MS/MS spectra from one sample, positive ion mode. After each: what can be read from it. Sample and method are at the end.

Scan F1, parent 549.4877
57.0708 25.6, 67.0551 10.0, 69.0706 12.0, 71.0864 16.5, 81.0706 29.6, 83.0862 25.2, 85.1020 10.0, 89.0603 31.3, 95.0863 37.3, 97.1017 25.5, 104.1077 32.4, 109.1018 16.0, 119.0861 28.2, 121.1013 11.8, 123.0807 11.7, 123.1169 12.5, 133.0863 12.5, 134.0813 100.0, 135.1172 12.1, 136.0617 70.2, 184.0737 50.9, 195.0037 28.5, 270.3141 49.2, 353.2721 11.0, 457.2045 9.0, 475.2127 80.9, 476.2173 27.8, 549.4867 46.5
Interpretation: Low-mass fragments fit 135.1172 C10H15+, 134.0813 C5H12NO3+, 123.1169 C9H15+, 121.1013 C9H13+, 119.0861 C9H11+, 109.1018 C8H13+, 104.1077 C5H14NO+, 97.1017 C7H13+, 95.0863 C7H11+, 89.0603 C4H9O2+, 85.1020 C6H13+, 83.0862 C6H11+, 81.0706 C6H9+, 71.0864 C5H11+, 69.0706 C5H9+, 67.0551 C5H7+, 57.0708 C4H9+. Eluted at 868 s.

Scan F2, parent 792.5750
81.0707 2.9, 83.0861 6.2 "C6H11+", 95.0863 6.5 "C7H11+", 97.1016 5.7 "C7H13+", 109.1018 6.0 "C8H13+", 121.1015 3.3, 135.1169 3.2, 184.0736 25.1 "C5H15NO4P+", 198.9747 28.5, 247.2428 2.1, 265.2523 13.1, 323.1441 2.9, 339.2895 8.1 "C21H39O3+", 340.2910 2.1, 603.5358 100.0 "C39H71O4+ (loss of C3H12NO6P)", 604.5396 47.9
Interpretation: Best ion formula, uncertain: C42H83NO10P+. Eluted at 868 s.

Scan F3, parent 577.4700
55.0551 8.3 "C4H7+", 57.0708 26.1 "C4H9+", 67.0551 15.2 "C5H7+", 69.0707 32.4 "C5H9+", 71.0499 16.0 "C4H7O+", 71.0863 26.3 "C5H11+", 73.0292 10.4 "C3H5O2+", 81.0706 46.0 "C6H9+", 83.0862 62.9 "C6H11+", 85.0654 8.1 "C5H9O+", 85.1019 20.3 "C6H13+", 95.0862 57.3 "C7H11+", 97.1018 100.0 "C7H13+", 98.1048 6.6, 109.1016 45.7 "C8H13+", 111.1173 61.5 "C8H15+", 121.1013 7.5 "C9H13+", 123.1172 30.8 "C9H15+", 125.1329 30.2 "C9H17+", 135.1168 5.7 "C10H15+", 137.1327 25.1 "C10H17+", 139.1484 9.5 "C10H19+", 151.1480 10.3 "C11H19+", 165.1637 7.2 "C12H21+", 265.2528 5.4 "C18H33O+", 361.3830 15.0, 379.3933 37.4 "C26H51O+ (loss of C6H14O7)", 380.3964 12.0
Interpretation: [M+H]+ of C32H64O8; probably CC(O)CCCCCCCCCCCCCCCCCCCCCC(O)CCOC1OC(CO)C(O)C(O)C1O or a near isomer. Eluted at 872 s.
Structure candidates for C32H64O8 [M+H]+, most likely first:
  CC(O)CCCCCCCCCCCCCCCCCCCCCC(O)CCOC1OC(CO)C(O)C(O)C1O (0.37)
  not listed (0.63)

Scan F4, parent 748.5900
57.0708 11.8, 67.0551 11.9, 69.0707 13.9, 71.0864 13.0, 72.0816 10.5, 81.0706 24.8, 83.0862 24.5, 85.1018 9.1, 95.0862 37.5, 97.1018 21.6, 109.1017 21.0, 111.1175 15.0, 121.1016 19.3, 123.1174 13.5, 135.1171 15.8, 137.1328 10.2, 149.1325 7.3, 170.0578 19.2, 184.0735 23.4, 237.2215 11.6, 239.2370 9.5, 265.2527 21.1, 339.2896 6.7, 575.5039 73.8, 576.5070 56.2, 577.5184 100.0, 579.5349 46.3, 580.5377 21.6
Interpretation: Low-mass fragments fit 149.1325 C11H17+, 137.1328 C10H17+, 135.1171 C10H15+, 123.1174 C9H15+, 121.1016 C9H13+, 111.1175 C8H15+, 109.1017 C8H13+, 97.1018 C7H13+, 95.0862 C7H11+, 85.1018 C6H13+, 83.0862 C6H11+, 81.0706 C6H9+, 72.0816 C4H10N+, 71.0864 C5H11+, 69.0707 C5H9+, 67.0551 C5H7+, 57.0708 C4H9+. Eluted at 873 s.

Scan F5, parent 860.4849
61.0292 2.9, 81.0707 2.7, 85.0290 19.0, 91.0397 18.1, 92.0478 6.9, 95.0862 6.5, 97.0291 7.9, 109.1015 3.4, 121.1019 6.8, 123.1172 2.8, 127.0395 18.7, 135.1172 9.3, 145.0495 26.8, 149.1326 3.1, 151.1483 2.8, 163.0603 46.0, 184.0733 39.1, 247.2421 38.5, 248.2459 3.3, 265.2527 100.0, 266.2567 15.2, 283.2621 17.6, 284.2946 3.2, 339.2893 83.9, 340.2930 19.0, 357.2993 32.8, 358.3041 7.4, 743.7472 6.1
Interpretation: Low-mass fragments fit 135.1172 C10H15+, 121.1019 C9H13+, 97.0291 C5H5O2+, 95.0862 C7H11+, 91.0397 C3H7O3+, 85.0290 C4H5O2+. Eluted at 875 s.

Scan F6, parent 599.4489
69.0454 7.9, 69.0706 1.0 "C5H9+", 81.0706 2.5 "C6H9+", 85.1017 1.0 "C6H13+", 87.0449 1.1 "C4H7O2+", 89.0604 8.5, 92.0480 3.7, 95.0861 2.4 "C7H11+", 97.0654 1.4 "C6H9O+", 109.1015 1.9 "C8H13+", 115.0390 1.3 "C5H7O3+", 117.8780 1.0, 121.1020 1.1 "C9H13+", 123.1172 14.6 "C9H15+", 133.0860 5.9, 133.1015 1.1 "C10H13+", 177.1119 1.1, 184.0735 1.5, 245.2261 1.6, 263.2379 1.0 "C18H31O+", 283.9530 1.1, 298.3467 4.7, 398.2683 1.2, 404.6809 1.0, 485.3621 1.8, 542.4249 1.3, 599.4496 100.0 "C32H64NaO8+ precursor"
Interpretation: [M+Na]+ of C32H64O8; probably CC(O)CCCCCCCCCCCCCCCCCCCCCC(O)CCOC1OC(CO)C(O)C(O)C1O or a near isomer. This ion alone may not settle the call. Eluted at 876 s.

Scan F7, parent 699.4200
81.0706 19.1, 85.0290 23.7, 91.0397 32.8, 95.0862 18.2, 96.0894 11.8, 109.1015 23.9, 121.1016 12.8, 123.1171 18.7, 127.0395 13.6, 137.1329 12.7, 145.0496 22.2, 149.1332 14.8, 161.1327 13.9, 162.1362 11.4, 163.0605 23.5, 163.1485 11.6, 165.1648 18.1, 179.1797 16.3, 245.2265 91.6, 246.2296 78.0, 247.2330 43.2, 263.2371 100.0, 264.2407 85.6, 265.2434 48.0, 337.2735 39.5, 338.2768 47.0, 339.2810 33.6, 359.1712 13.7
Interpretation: Low-mass fragments fit 165.1648 C12H21+, 163.1485 C12H19+, 161.1327 C12H17+, 149.1332 C11H17+, 137.1329 C10H17+, 123.1171 C9H15+, 121.1016 C9H13+, 109.1015 C8H13+, 95.0862 C7H11+, 91.0397 C3H7O3+, 85.0290 C4H5O2+, 81.0706 C6H9+. Eluted at 878 s.

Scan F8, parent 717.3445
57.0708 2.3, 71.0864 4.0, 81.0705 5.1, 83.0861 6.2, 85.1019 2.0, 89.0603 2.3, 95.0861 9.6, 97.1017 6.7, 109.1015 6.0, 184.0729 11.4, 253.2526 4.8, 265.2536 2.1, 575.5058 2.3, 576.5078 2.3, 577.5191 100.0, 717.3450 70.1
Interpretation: Low-mass fragments fit 109.1015 C8H13+, 97.1017 C7H13+, 95.0861 C7H11+, 83.0861 C6H11+, 81.0705 C6H9+. Eluted at 878 s.

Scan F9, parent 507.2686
67.0550 6.6 "C5H7+", 81.0705 17.1 "C6H9+", 95.0862 27.3 "C7H11+", 104.1075 19.6, 109.1017 15.3 "C8H13+", 113.0965 8.4 "C7H13O+", 121.1016 17.2 "C9H13+", 123.1172 17.4 "C9H15+", 127.1121 9.2 "C8H15O+", 133.1014 9.1 "C10H13+", 135.1171 17.1 "C10H15+", 137.1327 20.1 "C10H17+", 147.1171 8.1 "C11H15+", 149.1328 6.4 "C11H17+", 151.1483 15.1 "C11H19+", 161.1328 10.8 "C12H17+", 175.1484 6.9 "C13H19+", 184.0736 26.3 "C9H12O4+•", 195.0032 94.9 "C3H9NaO6P+", 217.1953 100.0 "C16H25+", 218.1987 24.3, 235.2059 87.2 "C16H27O+", 236.2092 23.7, 309.2425 41.7, 310.2459 12.2, 313.2738 30.8 "C19H37O3+ (loss of C3H8NaO6P)", 314.2776 6.8, 507.2648 7.1
Interpretation: Probably LPG 16:0, C22H45O9P, as [M+Na]+. A better scan would help confirm this. Eluted at 880 s.

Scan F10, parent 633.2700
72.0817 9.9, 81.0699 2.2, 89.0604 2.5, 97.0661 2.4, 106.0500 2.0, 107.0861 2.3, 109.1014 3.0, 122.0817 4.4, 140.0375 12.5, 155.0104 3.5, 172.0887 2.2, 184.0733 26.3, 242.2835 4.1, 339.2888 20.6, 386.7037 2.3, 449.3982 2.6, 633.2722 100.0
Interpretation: Low-mass fragments fit 122.0817 C4H12NO3+, 109.1014 C8H13+, 107.0861 C8H11+, 106.0500 C3H8NO3+, 97.0661 C6H9O+, 89.0604 C4H9O2+, 81.0699 C6H9+, 72.0817 C4H10N+. Eluted at 880 s.

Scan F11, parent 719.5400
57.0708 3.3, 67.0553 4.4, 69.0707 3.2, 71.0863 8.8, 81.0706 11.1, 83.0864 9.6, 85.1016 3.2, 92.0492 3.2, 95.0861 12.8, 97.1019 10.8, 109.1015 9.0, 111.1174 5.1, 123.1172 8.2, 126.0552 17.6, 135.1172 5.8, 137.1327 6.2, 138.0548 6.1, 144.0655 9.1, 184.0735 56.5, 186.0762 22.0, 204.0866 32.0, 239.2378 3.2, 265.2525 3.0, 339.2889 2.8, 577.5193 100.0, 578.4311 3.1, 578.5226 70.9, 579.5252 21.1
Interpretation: Precursor loses C2H8NO4P to 578.5226. Low-mass fragments fit 144.0655 C6H10NO3+, 137.1327 C10H17+, 135.1172 C10H15+, 123.1172 C9H15+, 111.1174 C8H15+, 109.1015 C8H13+, 97.1019 C7H13+, 95.0861 C7H11+, 83.0864 C6H11+, 81.0706 C6H9+, 71.0863 C5H11+. Eluted at 881 s.

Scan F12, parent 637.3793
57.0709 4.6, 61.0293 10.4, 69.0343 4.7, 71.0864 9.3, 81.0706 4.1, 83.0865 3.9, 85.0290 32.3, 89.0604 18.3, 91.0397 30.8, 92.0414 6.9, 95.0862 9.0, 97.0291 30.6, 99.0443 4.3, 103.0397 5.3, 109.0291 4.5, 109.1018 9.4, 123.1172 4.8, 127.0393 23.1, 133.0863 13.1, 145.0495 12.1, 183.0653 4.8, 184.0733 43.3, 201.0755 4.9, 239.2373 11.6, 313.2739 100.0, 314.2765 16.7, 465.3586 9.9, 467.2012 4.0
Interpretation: Precursor loses C12H20O10 to 313.2739. Low-mass fragments fit 109.1018 C8H13+, 103.0397 C4H7O3+, 97.0291 C5H5O2+, 95.0862 C7H11+, 91.0397 C3H7O3+, 89.0604 C4H9O2+, 85.0290 C4H5O2+, 71.0864 C5H11+, 61.0293 C2H5O2+. Eluted at 897 s.

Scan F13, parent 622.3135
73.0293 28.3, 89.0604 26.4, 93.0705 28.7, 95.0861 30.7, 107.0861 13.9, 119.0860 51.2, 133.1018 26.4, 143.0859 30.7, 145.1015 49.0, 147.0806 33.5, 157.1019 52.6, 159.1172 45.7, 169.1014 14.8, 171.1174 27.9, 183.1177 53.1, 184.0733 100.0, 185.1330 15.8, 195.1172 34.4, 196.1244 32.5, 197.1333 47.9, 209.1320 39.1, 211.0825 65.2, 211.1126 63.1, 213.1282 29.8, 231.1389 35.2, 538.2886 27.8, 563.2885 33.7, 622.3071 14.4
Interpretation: Low-mass fragments fit 171.1174 C13H15+, 169.1014 C13H13+, 159.1172 C12H15+, 157.1019 C12H13+, 145.1015 C11H13+, 143.0859 C11H11+, 133.1018 C10H13+, 119.0860 C9H11+, 107.0861 C8H11+, 95.0861 C7H11+, 93.0705 C7H9+, 89.0604 C4H9O2+, 73.0293 C3H5O2+. Eluted at 899 s.

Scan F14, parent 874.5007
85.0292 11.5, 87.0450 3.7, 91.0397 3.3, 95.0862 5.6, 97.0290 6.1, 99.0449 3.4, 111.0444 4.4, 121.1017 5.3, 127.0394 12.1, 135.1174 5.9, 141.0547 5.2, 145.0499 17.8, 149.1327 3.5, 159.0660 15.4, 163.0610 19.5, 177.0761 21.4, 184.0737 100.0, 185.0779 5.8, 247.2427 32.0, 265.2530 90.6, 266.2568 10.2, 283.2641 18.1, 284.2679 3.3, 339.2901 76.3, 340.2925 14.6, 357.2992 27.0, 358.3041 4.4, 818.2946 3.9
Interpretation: Low-mass fragments fit 135.1174 C10H15+, 121.1017 C9H13+, 97.0290 C5H5O2+, 95.0862 C7H11+, 85.0292 C4H5O2+. Eluted at 901 s.

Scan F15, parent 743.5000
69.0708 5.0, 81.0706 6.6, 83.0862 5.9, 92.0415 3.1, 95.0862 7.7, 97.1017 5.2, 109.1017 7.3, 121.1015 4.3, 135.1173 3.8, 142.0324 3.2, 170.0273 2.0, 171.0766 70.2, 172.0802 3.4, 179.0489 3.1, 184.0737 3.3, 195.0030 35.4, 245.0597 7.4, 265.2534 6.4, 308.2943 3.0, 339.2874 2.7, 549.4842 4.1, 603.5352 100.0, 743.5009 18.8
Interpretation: Low-mass fragments fit 171.0766 C7H11N2O3+, 109.1017 C8H13+, 97.1017 C7H13+, 95.0862 C7H11+, 83.0862 C6H11+, 81.0706 C6H9+, 69.0708 C5H9+. Eluted at 904 s.

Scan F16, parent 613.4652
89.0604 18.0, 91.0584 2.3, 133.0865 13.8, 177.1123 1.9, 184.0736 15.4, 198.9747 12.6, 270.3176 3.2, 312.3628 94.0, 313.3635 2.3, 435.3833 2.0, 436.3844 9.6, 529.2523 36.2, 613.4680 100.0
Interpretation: Best ion formula, uncertain: C33H66NaO8+. This ion alone may not settle the call. Eluted at 907 s.

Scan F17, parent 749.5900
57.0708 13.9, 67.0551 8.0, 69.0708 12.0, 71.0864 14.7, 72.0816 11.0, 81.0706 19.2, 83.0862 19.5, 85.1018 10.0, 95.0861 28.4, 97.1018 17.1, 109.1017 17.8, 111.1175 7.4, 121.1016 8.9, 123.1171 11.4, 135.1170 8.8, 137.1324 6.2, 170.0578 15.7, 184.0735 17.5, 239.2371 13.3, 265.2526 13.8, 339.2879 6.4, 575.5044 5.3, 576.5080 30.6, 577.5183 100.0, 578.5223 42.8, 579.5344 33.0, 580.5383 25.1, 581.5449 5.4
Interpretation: Low-mass fragments fit 137.1324 C10H17+, 135.1170 C10H15+, 123.1171 C9H15+, 121.1016 C9H13+, 111.1175 C8H15+, 109.1017 C8H13+, 97.1018 C7H13+, 95.0861 C7H11+, 85.1018 C6H13+, 83.0862 C6H11+, 81.0706 C6H9+, 72.0816 C4H10N+, 71.0864 C5H11+, 69.0708 C5H9+, 67.0551 C5H7+, 57.0708 C4H9+. Ranked ion formulas (unconfirmed): C40H81N2O10+ 0.27. Eluted at 907 s.

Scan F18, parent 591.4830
55.0551 4.5 "C4H7+", 57.0708 17.0 "C4H9+", 67.0550 6.7 "C5H7+", 69.0707 18.3 "C5H9+", 71.0500 9.6 "C4H7O+", 71.0864 18.4 "C5H11+", 81.0706 29.1 "C6H9+", 83.0863 41.2 "C6H11+", 84.0896 3.7, 85.0655 4.7 "C5H9O+", 85.1018 10.5 "C6H13+", 95.0862 33.1 "C7H11+", 97.1018 61.4 "C7H13+", 98.1052 4.0, 109.1017 29.2 "C8H13+", 111.1174 46.2 "C8H15+", 112.1207 4.3, 123.1173 19.9 "C9H15+", 125.1329 23.2 "C9H17+", 137.1328 15.0 "C10H17+", 139.1484 6.9 "C10H19+", 151.1482 6.2 "C11H19+", 172.2064 4.4, 312.3625 100.0, 313.3659 36.2, 375.3995 7.6, 393.4093 25.7 "C27H53O+ (loss of C6H14O7)", 394.4113 7.5
Interpretation: C33H67O8+; most likely C33H66O8 as [M+H]+. No structure assigned. Eluted at 910 s.

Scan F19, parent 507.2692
71.0865 2.2, 95.0861 2.7, 104.1075 13.9, 176.9928 5.4 "C3H7NaO5P+", 184.0735 17.4 "C9H12O4+•", 195.0032 100.0 "C3H9NaO6P+", 196.0070 3.5, 313.2739 32.2 "C19H37O3+ (loss of C3H8NaO6P)", 314.2770 5.8, 490.3287 2.4, 507.2672 7.9 "C22H45NaO9P+ precursor"
Interpretation: Tentatively the lipid LPG 16:0 (C22H45O9P, [M+Na]+). Eluted at 912 s.

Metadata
Organism: Nostoc punctiforme
Acquired on: Q Exactive
Preparation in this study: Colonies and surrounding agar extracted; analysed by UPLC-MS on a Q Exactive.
Sample metadata: genotype: wild type; strain: ATCC 29133 (PCC 73102); extract: colony and surrounding agar
Title: Nostoc punctiforme ATCC 29133
Accession: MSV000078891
